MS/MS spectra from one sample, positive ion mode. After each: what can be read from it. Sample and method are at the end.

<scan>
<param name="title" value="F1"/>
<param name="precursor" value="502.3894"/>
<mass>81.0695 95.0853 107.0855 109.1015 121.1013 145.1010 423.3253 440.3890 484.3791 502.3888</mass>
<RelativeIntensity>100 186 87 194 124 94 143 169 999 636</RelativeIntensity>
<annotation>"C6H9+" "C7H11+" "C8H11+" "C8H13+" "" "" "C29H43O2+ (C2H9NO2 lost)" "C30H50NO+ (CH2O3 lost)" "C31H50NO3+ (H2O lost)" "precursor"</annotation>
</scan>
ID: Ion formula probably C31H52NO4+. Eluted at 19.0 min.

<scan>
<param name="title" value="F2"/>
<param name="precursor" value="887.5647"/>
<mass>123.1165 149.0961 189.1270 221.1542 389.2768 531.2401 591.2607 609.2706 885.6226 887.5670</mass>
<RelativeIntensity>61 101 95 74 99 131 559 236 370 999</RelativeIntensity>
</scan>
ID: Fragments with one fitting formula: 149.0961 C10H13O+, 123.1165 C9H15+. Eluted at 19.1 min.

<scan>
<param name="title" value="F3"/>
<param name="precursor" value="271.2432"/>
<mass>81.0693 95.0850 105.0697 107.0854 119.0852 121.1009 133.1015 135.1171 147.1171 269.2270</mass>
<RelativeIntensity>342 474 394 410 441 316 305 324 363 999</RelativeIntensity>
<annotation>"C6H9+" "C7H11+" "C8H9+" "C8H11+" "C9H11+" "" "" "" "" ""</annotation>
</scan>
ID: Composition C20H31+; not identified further. Eluted at 19.1 min.

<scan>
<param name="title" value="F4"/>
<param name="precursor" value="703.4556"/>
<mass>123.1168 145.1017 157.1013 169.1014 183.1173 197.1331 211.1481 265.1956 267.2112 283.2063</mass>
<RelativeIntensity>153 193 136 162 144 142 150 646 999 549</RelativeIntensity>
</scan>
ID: Fragments with one fitting formula: 123.1168 C9H15+. Eluted at 19.2 min.

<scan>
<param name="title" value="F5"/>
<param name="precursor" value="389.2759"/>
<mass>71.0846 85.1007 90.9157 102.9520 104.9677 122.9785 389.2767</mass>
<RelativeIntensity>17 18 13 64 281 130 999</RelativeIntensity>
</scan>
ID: Fragments with one fitting formula: 85.1007 C6H13+, 71.0846 C5H11+. Eluted at 19.2 min.

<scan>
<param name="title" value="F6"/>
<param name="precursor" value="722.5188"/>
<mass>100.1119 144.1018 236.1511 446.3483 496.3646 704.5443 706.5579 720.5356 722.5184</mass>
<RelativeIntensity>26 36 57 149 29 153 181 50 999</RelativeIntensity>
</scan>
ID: Fragments with one fitting formula: 144.1018 C7H14NO2+, 100.1119 C6H14N+. Eluted at 19.2 min.

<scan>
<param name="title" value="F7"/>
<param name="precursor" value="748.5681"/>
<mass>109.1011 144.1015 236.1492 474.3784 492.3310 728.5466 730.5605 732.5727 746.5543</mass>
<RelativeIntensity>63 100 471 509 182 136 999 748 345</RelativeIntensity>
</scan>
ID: Fragments with one fitting formula: 144.1015 C7H14NO2+, 109.1011 C8H13+. Eluted at 19.3 min.

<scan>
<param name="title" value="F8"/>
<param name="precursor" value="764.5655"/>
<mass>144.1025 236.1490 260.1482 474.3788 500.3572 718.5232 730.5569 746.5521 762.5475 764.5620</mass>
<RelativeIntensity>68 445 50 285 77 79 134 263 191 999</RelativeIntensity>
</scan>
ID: Losses from the precursor: H2O to 746.5521, C2H6O to 718.5232. Eluted at 19.4 min.

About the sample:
Organism or sample type: Dictyota pulchella
Mass spectrometer: impact II
Preparation in this study: Organic extracts (MeOH; BuOH and EtOAc fractions of Dichothrix) analyzed by LC-MS/MS on a Bruker impact II.
Dataset: Sea Urchin Feeding studies
Accession: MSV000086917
